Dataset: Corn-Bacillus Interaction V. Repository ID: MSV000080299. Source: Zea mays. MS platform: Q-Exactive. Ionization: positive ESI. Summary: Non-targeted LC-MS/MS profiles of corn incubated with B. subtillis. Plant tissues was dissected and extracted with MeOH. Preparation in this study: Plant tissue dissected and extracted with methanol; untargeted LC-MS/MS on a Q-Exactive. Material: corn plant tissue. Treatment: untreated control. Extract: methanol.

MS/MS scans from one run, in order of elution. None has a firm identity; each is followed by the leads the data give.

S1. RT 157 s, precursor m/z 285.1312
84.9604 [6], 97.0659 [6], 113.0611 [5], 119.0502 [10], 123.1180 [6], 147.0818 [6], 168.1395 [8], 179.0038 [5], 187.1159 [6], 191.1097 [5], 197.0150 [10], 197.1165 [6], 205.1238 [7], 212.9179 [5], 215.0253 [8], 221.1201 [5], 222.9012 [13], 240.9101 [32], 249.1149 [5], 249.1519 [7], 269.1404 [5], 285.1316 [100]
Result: No annotation.

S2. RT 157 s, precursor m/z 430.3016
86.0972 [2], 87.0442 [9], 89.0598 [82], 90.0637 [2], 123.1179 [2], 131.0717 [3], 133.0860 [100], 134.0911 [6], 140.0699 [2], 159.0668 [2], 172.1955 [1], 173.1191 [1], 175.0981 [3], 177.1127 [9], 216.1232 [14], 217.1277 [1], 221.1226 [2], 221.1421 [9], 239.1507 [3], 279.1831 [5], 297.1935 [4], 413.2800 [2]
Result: Best ion formula, uncertain: C19H44NO9+.
Annotated peaks: 216.1232 C10H18NO4+; 177.1127 C8H17O4+; 133.0860 C6H13O3+; 89.0598 C4H9O2+; 87.0442 C4H7O2+

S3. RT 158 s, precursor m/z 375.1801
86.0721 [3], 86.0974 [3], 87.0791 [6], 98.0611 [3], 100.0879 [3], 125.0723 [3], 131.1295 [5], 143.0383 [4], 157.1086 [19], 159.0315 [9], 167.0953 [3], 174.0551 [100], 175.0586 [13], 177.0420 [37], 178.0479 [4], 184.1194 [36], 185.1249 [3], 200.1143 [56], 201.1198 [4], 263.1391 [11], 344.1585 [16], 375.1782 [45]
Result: Best ion formula, uncertain: C17H23N6O4+.
Annotated peaks: 375.1782 C17H23N6O4+ (precursor); 344.1585 C16H20N6O3+•; 263.1391 C14H19N2O3+; 200.1143 C7H14N5O2+; 184.1194 C7H14N5O+; 177.0420 C9H7NO3+•; 174.0551 C10H8NO2+; 157.1086 C6H13N4O+; 131.1295 C5H15N4+

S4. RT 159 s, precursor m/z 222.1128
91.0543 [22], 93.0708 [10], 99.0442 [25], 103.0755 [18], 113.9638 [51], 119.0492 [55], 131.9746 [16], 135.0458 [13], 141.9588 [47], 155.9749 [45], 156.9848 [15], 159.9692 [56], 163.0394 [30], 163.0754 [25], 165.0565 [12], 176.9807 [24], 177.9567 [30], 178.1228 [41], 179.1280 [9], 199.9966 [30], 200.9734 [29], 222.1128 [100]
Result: The ion is C12H16NO3+. This scan alone may not settle the call. Some main peaks are unassigned, so the spectrum may be mixed.

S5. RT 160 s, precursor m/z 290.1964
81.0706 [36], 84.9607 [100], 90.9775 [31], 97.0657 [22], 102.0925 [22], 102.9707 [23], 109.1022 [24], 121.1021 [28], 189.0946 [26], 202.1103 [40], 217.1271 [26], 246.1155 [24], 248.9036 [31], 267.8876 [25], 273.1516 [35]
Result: Best ion formula, uncertain: C14H28NO5+. This scan alone may not settle the call. Some main peaks are unassigned, so the spectrum may be mixed.

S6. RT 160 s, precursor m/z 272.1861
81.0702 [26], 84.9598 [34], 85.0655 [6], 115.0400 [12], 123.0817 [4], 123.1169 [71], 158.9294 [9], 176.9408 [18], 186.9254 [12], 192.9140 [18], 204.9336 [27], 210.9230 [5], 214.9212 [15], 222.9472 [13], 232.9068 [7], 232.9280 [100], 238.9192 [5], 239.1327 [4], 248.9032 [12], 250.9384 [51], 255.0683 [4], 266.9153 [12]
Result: Best ion formula, uncertain: C14H26NO4+. This ion alone may not settle the call. Some main peaks are unassigned, so the spectrum may be mixed.

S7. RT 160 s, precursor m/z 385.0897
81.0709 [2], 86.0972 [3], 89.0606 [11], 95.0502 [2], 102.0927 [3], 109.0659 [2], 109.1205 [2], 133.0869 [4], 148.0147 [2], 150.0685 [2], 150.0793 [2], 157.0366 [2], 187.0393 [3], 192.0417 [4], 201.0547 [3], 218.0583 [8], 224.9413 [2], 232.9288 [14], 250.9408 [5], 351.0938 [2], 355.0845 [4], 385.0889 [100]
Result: Small ions: 133.0869 C6H13O3+, 89.0606 C4H9O2+, 86.0972 C5H12N+. Often a marker: 133.0869 (polyethylene glycol unit), 89.0606 (polyethylene glycol unit), 86.0972 (leucine or isoleucine immonium); isomers are possible.

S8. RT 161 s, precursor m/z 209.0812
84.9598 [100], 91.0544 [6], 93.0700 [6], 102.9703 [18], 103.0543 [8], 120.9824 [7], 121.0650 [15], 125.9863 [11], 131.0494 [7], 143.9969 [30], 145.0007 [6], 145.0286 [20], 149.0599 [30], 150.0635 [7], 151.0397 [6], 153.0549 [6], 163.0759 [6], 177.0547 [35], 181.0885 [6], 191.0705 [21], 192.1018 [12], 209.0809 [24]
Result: The ion is C11H13O4+. This scan alone may not settle the call. Some main peaks are unassigned, so the spectrum may be mixed.

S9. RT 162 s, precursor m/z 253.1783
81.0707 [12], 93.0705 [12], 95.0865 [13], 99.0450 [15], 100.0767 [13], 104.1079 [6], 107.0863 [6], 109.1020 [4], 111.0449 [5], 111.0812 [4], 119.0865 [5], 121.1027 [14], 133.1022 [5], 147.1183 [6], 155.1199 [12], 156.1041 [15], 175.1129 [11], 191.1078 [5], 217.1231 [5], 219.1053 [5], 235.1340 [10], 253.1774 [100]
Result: Small ions: 104.1079 C5H14NO+. Often a marker: 104.1079 (choline); isomers are possible.

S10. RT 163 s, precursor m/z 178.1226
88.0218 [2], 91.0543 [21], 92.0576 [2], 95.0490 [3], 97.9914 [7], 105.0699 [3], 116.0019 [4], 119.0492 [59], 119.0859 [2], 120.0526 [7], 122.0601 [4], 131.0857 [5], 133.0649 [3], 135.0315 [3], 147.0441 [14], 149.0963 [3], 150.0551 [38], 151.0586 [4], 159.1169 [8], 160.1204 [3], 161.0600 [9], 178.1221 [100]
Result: The ion is C11H16NO+.

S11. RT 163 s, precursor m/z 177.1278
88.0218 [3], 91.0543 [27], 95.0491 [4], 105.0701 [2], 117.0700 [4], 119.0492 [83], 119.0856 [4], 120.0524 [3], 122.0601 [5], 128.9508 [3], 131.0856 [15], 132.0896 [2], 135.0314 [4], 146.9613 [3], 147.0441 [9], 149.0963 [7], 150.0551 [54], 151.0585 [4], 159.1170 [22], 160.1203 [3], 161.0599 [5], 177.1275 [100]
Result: Likely formula C12H16O ([M+H]+, ion C12H17O+).
Annotated peaks: 177.1275 C12H17O+ (precursor); 159.1170 C12H15+ (H2O lost); 149.0963 C10H13O+ (C2H4 lost); 131.0856 C10H11+ (C2H6O lost); 119.0856 C9H11+ (C3H6O lost); 119.0492 C8H7O+ (C4H10 lost); 117.0700 C9H9+ (C3H8O lost); 95.0491 C6H7O+ (C6H10 lost); 91.0543 C7H7+ (C5H10O lost)

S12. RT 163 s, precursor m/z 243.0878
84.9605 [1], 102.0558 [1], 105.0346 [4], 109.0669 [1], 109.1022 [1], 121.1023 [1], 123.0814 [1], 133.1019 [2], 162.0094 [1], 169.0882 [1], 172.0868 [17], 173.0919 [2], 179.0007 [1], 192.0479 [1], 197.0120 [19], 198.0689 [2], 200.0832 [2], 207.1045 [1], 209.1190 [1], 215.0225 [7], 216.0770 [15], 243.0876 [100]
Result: Best ion formula, uncertain: C12H11N4O2+. This scan alone may not settle the call.
Annotated peaks: 243.0876 C12H11N4O2+ (precursor); 216.0770 C11H10N3O2+ (HCN lost); 172.0868 C10H10N3+ (C2HNO2 lost)

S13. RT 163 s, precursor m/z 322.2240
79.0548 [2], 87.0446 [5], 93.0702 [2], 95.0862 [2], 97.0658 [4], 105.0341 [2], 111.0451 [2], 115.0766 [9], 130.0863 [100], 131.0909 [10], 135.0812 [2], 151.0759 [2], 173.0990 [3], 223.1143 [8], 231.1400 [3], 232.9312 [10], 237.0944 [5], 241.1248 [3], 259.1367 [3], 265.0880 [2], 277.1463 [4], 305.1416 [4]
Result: Small ions: 87.0446 C4H7O2+. Formula candidates: C15H32NO6+ 0.13.

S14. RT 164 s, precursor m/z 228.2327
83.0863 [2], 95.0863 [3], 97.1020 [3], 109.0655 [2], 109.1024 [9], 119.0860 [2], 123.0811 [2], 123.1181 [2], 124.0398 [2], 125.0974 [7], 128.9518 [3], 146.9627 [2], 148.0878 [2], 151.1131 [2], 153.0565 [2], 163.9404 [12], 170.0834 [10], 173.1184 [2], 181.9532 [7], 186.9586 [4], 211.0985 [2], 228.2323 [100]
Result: Reads as inorganic or metal-containing ion. This scan alone may not settle the call.

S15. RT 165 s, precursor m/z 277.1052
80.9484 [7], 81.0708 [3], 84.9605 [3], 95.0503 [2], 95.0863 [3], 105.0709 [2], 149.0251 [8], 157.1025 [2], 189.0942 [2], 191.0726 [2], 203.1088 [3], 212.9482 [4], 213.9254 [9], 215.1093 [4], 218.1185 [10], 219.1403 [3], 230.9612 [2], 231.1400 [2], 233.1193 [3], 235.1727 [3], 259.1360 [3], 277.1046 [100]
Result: Best ion formula, uncertain: C13H18NaO5+. This ion alone may not settle the call.

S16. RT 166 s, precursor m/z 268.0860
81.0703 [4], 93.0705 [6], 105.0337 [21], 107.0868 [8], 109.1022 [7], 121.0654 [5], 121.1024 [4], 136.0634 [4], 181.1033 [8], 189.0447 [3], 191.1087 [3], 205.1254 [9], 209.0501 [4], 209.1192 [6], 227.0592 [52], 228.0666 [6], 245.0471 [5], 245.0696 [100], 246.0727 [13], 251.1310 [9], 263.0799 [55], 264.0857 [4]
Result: Reads as metal adduct ion.

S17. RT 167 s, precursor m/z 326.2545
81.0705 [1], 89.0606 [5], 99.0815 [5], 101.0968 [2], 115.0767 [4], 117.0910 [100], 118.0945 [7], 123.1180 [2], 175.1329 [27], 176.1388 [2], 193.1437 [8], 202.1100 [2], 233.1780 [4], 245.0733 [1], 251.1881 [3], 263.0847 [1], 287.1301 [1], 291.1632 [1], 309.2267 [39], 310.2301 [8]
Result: Tentatively PPG (5), CC(O)COC(C)COC(C)COC(C)COC(C)CO or a related isomer (C15H32O6, [M+NH4]+). Likely class: Organooxygen compounds.
Ranked candidates for C15H32O6 [M+NH4]+: PPG (5), CC(O)COC(C)COC(C)COC(C)COC(C)CO (33%); OCCCOCCCOCCCOCCCOCCCO (22%); CC(O)COCC(C)OCC(C)OCC(C)OCC(C)O (in silico) (6%); CC(O)COC(C)COCC(C)OCC(C)OCC(C)O (4%); CC(O)COCC(C)OC(C)COCC(C)OC(C)CO (3%); not listed (32%)
Annotated peaks: 309.2267 C15H33O6+ (NH3 lost); 193.1437 C9H21O4+; 175.1329 C9H19O3+; 117.0910 C6H13O2+; 99.0815 C6H11O+; 89.0606 C4H9O2+

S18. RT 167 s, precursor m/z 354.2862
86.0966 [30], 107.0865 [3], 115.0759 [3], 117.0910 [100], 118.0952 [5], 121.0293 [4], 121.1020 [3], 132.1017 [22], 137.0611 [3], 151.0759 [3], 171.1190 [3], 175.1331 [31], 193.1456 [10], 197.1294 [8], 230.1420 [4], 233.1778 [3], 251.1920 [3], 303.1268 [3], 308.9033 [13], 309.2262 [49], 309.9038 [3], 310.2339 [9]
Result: Best ion formula, uncertain: C17H40NO6+. This scan alone may not settle the call.
Annotated peaks: 309.2262 C15H33O6+ (C2H7N lost); 193.1456 C12H19NO+•; 175.1331 C9H19O3+; 117.0910 C6H13O2+

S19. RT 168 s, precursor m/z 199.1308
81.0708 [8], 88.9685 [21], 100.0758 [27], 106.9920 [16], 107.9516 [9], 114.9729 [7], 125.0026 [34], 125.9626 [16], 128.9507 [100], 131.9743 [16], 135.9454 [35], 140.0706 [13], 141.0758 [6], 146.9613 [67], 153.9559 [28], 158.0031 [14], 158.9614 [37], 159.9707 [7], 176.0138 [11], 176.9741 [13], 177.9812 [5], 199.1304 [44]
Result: Unknown.

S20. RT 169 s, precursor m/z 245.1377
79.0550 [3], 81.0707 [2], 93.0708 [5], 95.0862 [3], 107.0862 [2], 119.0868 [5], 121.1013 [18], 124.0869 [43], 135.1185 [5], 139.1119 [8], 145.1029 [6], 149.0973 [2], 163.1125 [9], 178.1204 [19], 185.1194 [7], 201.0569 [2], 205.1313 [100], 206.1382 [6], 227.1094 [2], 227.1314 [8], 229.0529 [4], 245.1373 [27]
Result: Small ions: 139.1119 C9H15O+, 124.0869 C6H10N3+, 121.1013 C9H13+, 93.0708 C7H9+.

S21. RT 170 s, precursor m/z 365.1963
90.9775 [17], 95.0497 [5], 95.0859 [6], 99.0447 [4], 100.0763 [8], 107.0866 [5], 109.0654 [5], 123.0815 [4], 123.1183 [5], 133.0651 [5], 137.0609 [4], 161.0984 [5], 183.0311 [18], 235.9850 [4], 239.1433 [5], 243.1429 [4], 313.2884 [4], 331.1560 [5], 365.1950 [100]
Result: The ion is C20H29O6+. This scan alone may not settle the call.

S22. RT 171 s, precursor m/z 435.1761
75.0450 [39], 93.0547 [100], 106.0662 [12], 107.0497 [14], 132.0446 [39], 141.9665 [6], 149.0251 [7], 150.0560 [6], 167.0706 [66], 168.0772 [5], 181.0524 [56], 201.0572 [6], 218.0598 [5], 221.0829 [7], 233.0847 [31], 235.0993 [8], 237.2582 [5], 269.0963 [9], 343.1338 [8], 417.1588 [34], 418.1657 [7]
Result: Likely formula C21H26N2O8 ([M+H]+, ion C21H27N2O8+). This scan alone may not settle the call.
Ranked candidates for C21H26N2O8 [M+H]+: O=C(Nc1ccc(Cc2ccc(NC(=O)OCC(O)CO)cc2)cc1)OCC(O)CO (in silico) (15%); not listed (85%)
Annotated peaks: 269.0963 C20H13O+; 233.0847 C16H11NO+•; 218.0598 C15H8NO+; 181.0524 C12H7NO+•; 167.0706 C9H11O3+; 132.0446 C8H6NO+; 107.0497 C7H7O+; 106.0662 C7H8N+; 93.0547 C3H9O3+; 75.0450 C3H7O2+
